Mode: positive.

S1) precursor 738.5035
197.111 8
251.237 11 C17H31O+
258.166 9 C11H25NNaO4+
339.185 7
389.248 8 C27H33O2+
395.361 9
413.354 40
414.353 19
417.232 7
427.214 8
427.384 9
429.363 9
445.227 9
575.503 100
576.504 23
597.485 55
598.482 27
599.505 18
615.512 7 C36H72O5P+
664.566 8
681.438 11
695.466 18
696.468 7
723.504 7
724.640 7
735.475 13
735.619 7
738.506 12 C39H74NNaO8P+ (precursor)
Result: Ion C39H74NNaO8P+, likely [M+Na]+ of C39H74NO8P; structure open. Likely class: Glycerophospholipids. Estimated probability 0.74. RT 536 s.

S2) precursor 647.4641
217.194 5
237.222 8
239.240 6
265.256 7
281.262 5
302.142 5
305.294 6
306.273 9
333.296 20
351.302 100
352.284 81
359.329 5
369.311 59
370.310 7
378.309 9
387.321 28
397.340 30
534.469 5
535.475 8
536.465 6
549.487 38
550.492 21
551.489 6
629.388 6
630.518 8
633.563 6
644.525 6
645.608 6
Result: Tentative composition C35H68O8P+. This scan alone may not settle the call. RT 569 s.

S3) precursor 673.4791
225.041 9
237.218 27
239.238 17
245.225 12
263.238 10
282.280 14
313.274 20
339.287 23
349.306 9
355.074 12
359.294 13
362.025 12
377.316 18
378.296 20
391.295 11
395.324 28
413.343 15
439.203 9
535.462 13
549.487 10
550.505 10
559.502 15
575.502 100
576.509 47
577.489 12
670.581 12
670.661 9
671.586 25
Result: Ion C37H70O8P+, likely [M+H]+ of C37H69O8P; structure open. RT 577 s.

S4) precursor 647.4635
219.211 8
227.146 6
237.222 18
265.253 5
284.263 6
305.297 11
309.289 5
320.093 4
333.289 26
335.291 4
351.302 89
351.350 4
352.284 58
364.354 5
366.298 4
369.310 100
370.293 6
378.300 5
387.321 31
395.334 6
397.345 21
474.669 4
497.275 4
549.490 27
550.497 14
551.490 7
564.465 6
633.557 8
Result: Tentative composition C35H68O8P+. RT 568 s.

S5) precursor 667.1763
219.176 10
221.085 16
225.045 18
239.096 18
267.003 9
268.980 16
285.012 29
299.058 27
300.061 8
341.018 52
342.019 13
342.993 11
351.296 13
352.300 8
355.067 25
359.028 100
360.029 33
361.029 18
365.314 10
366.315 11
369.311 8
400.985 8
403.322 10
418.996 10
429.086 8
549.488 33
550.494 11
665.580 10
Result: Reads as siloxane background ion. This scan alone may not settle the call. Estimated probability 0.91. RT 576 s.

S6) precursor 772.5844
184.043 7
184.074 100 C5H15NO4P+
186.078 6
195.004 7 C5H8O6P+
213.063 7
265.249 9
298.125 9
300.288 8 C18H38NO2+
383.162 7 C19H28O6P+
395.357 7
404.242 9
420.393 7
425.369 7
429.380 7
439.365 94
440.368 14
441.413 6
453.151 6
519.367 9
523.323 9
563.516 10
575.498 9
615.528 12
626.572 6 C38H76NO5+
752.594 6
768.765 9
770.583 8
772.586 6
Result: Tentative composition C43H83NO8P+. Likely class: Glycerophospholipids. Estimated probability 0.81. RT 566 s.

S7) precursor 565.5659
281.295 11 C18H37N2+
282.279 100 C18H36NO+
283.283 23
284.283 1
299.305 14 C18H39N2O+
300.310 2
309.325 15 C20H41N2+
310.310 96 C20H40NO+
311.314 22
312.319 2
327.336 16 C20H43N2O+
328.339 4
Result: Likely N-[2-(hexadecanoylamino)ethyl]octadecanamide, CCCCCCCCCCCCCCCCCC(=O)NCCNC(=O)CCCCCCCCCCCCCCC or a close isomer (C36H72N2O2, [M+H]+). Likely class: Fatty Acyls. Estimated probability 0.73. RT 567 s.
Structure candidates for C36H72N2O2 [M+H]+, most likely first: N-[2-(hexadecanoylamino)ethyl]octadecanamide, CCCCCCCCCCCCCCCCCC(=O)NCCNC(=O)CCCCCCCCCCCCCCC (0.73); other (0.27)

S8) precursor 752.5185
170.994 4
175.118 8
219.074 4
265.256 7
294.276 4
360.227 4
381.320 4
396.319 9
397.398 4
413.349 100
414.347 27
415.356 10
427.370 11
441.379 17
442.384 6
523.463 4
589.511 17
590.530 7
611.501 15
612.507 13 C34H72NNaO4P+
613.503 6
709.475 11 C38H71NaO8P+ (loss of C2H5N)
710.480 8
749.486 16
749.565 5
749.606 5
750.641 13
752.516 7 C40H76NNaO8P+ (precursor)
Result: Ion C40H76NNaO8P+, likely [M+Na]+ of C40H76NO8P; structure open. Likely class: Glycerophospholipids. Estimated probability 0.73. RT 557 s.

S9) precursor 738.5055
207.010 12
303.264 13 C19H36NaO+
397.386 11
399.321 15 C25H44NaO2+
413.349 67
414.354 34
427.225 22 C22H36O6P+
428.248 13
441.236 12
459.250 11
497.230 12
523.481 13
551.515 18 C37H68NaO+
575.498 93 C35H68NaO4+
575.563 14
576.504 41
597.480 87
598.490 71 C37H67NaO4+•
599.479 19
599.534 15
615.483 14
695.459 100 C37H69NaO8P+ (loss of C2H5N)
696.463 33
697.472 13
719.492 11
736.505 11
736.640 16
738.500 40 C39H74NNaO8P+ (precursor)
Result: Tentative composition C39H74NNaO8P+. This scan alone may not settle the call. Estimated probability 0.79. RT 537 s.

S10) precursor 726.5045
225.222 4
233.229 8
247.239 4
251.239 4
265.258 8
294.282 6
299.253 8
309.928 4
325.278 6
339.288 6 C21H39O3+
415.217 6
427.224 4 C22H36O6P+
428.226 4
535.471 11 C34H63O4+
536.475 8
563.503 56 C36H67O4+
564.507 34
564.564 4
565.511 4
575.507 6
585.481 61
586.495 19 C34H69NO4P+
587.498 4
589.518 100 C38H69O4+
683.463 39 C38H68O8P+ (loss of C2H5N)
684.474 6
723.603 6
724.591 4
Result: Tentative composition C40H73NO8P+. RT 548 s.

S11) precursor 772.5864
184.042 9
184.075 100 C12H10NO+
219.100 11 C13H15O3+
223.087 12
245.218 7
249.266 8
296.096 10
336.310 11
347.175 8 C20H28O3P+
425.343 13
439.363 90
440.365 10
447.134 8
449.198 12
453.374 12
463.151 10
471.336 8
477.397 9
507.306 8 C25H48O8P+
523.452 8
575.493 14
599.503 10
691.483 9
732.461 9
752.717 8
769.682 15
770.373 8
770.628 10
Result: Ion C43H83NO8P+, likely [M+H]+ of C43H82NO8P; structure open. Likely class: Glycerophospholipids. This scan alone may not settle the call. Estimated probability 0.88. RT 562 s.

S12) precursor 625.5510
236.239 3
237.222 23 C16H29O+
238.221 3
239.233 5
299.065 3
299.114 3
305.291 9
306.270 4
309.290 5 C19H37N2O+
333.291 25
334.296 10
351.302 100 C21H39N2O2+
351.346 4
352.289 60
353.289 10
354.288 3
366.307 3
369.312 73 C21H41N2O3+
370.309 19
371.330 18
372.333 10
387.320 17 C21H43N2O4+
387.388 3
388.324 5
607.559 6
623.511 3
623.629 3
625.548 17 C37H73N2O5+ (precursor)
Result: [M+H]+ of C37H72N2O5; a weak lead is CCCCCCCCCCCCCCCC(=O)OC(CCCCCCCCCCCCC)CC(=O)NC(CCCN)C(=O)O or something close to it. Likely class: Carboxylic acids and derivatives. Estimated probability 0.51. RT 574 s.
Structure candidates for C37H72N2O5 [M+H]+, most likely first: CCCCCCCCCCCCCCCC(=O)OC(CCCCCCCCCCCCC)CC(=O)NC(CCCN)C(=O)O (0.15); CCCCCCCCCCCCCCCC(=O)OC(CCCCCCCC)CCCCCCC(=O)NC(CCCN)C(=O)O (0.04); other (0.81)

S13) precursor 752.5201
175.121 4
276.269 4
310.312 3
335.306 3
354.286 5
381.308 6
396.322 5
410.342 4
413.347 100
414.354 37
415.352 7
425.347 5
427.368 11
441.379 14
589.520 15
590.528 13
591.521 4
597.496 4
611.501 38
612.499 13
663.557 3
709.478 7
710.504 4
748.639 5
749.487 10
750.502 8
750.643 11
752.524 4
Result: Tentative composition C40H76NNaO8P+. RT 559 s.

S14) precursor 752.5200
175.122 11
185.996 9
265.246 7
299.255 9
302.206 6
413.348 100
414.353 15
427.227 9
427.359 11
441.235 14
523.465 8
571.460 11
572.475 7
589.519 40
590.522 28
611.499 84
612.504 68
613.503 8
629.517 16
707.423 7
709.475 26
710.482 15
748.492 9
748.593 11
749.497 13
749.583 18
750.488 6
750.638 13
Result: Tentative composition C42H75NO8P+. RT 577 s.

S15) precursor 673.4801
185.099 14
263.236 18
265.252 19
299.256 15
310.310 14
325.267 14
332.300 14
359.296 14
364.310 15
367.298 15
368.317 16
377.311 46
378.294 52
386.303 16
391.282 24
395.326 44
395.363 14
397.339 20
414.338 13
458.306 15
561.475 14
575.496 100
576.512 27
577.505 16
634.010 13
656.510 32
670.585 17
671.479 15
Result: The ion is C37H70O8P+. This scan alone may not settle the call. RT 567 s.

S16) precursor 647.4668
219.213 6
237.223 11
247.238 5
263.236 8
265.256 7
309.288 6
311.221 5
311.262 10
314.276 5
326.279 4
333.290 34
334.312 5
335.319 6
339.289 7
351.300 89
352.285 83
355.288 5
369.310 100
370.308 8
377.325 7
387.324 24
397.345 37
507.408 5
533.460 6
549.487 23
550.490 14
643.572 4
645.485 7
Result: Tentative composition C35H68O8P+. RT 566 s.

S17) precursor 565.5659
267.002 1
281.294 13 C18H37N2+
282.280 96 C18H36NO+
283.282 27
284.297 1
285.007 2
285.297 2
286.268 1
294.280 5 C19H36NO+
296.282 1
299.066 4
299.308 11
308.305 2
309.325 18 C20H41N2+
310.311 100 C20H40NO+
310.372 1
311.316 29
312.316 5
327.339 11
328.337 5
329.309 1
424.488 1
431.183 1
454.395 1
562.539 1
Result: Likely N-[2-(hexadecanoylamino)ethyl]octadecanamide, CCCCCCCCCCCCCCCCCC(=O)NCCNC(=O)CCCCCCCCCCCCCCC or a close isomer (C36H72N2O2, [M+H]+). Likely class: Fatty Acyls. This scan alone may not settle the call. Estimated probability 0.74. RT 564 s.
Structure candidates for C36H72N2O2 [M+H]+, most likely first: N-[2-(hexadecanoylamino)ethyl]octadecanamide, CCCCCCCCCCCCCCCCCC(=O)NCCNC(=O)CCCCCCCCCCCCCCC (0.74); other (0.26)

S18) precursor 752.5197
197.132 4 C15H17+
227.211 3
240.237 4
301.135 3
352.291 6
396.319 7
413.350 100
414.350 34
427.357 10 C29H47O2+
427.389 6 C28H52NaO+
440.378 4
441.374 12 C30H49O2+
480.438 4 C28H59NNaO3+
492.297 3
523.470 7
563.517 5
589.518 25
590.516 5
611.498 36 C38H68NaO4+
612.495 9
709.473 10
710.489 6
749.484 8
749.620 5
749.978 3
750.500 10
750.649 8
752.517 8 C40H76NNaO8P+ (precursor)
Result: Tentative composition C40H76NNaO8P+. Likely class: Glycerophospholipids. Estimated probability 0.69. RT 559 s.

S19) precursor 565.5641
196.128 3
216.189 3
257.224 3
268.974 3
281.218 5
281.298 13
282.278 79 C18H36NO+
283.289 9
285.013 3
294.276 27
296.288 10
299.082 3
299.300 9
301.302 3
308.293 6 C20H38NO+
309.326 21 C20H41N2+
310.311 100 C20H40NO+
311.312 26
312.295 8
327.345 11
329.344 3
349.143 3
385.191 3
439.364 6
465.115 3
506.501 3
562.538 4
563.378 3
Result: [M+H]+ of C36H72N2O2; a weak lead is N-[2-(hexadecanoylamino)ethyl]octadecanamide, CCCCCCCCCCCCCCCCCC(=O)NCCNC(=O)CCCCCCCCCCCCCCC or something close to it. This scan alone may not settle the call. Estimated probability 0.69. RT 561 s.
Structure candidates for C36H72N2O2 [M+H]+, most likely first: N-[2-(hexadecanoylamino)ethyl]octadecanamide, CCCCCCCCCCCCCCCCCC(=O)NCCNC(=O)CCCCCCCCCCCCCCC (0.69); other (0.31)

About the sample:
Acquired on: maXis
Sample: method: C18 reversed phase, ESI, maXis Q-TOF; run type: blank
Project: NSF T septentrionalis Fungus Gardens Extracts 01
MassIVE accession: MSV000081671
